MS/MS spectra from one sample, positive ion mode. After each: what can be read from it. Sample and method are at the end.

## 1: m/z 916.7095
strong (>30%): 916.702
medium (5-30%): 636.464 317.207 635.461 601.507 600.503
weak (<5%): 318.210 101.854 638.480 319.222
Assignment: Ion formula probably C57H96NaO7+. RT 792 s. Collision energy 27.

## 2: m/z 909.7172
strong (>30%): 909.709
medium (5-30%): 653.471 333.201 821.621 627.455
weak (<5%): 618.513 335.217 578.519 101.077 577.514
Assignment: Ion formula probably C55H98NaO8+. RT 792 s. Collision energy 27.
Assigned peaks: 333.201 C18H30NaO4+; 653.471 C39H66NaO6+; 821.621 C50H86NaO7+ (C5H12O lost); 909.709 precursor

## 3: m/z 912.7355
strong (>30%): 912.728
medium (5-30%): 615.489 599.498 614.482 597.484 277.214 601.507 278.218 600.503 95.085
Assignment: Ion formula probably C55H100NaO8+. The spectrum may be mixed. RT 792 s. Collision energy 27.

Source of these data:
Species: Helicoverpa armigera
Mass spectrometer: Thermo Fusion Tribrid Orbitrap
Study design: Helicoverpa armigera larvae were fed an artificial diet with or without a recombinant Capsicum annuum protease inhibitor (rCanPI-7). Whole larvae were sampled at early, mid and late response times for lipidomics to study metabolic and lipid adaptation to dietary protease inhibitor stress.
This injection: treatment: artificial diet (control); medium: artificial diet; method: positive mode; material: whole larvae; time: early response (0.5-6 h)
Dataset: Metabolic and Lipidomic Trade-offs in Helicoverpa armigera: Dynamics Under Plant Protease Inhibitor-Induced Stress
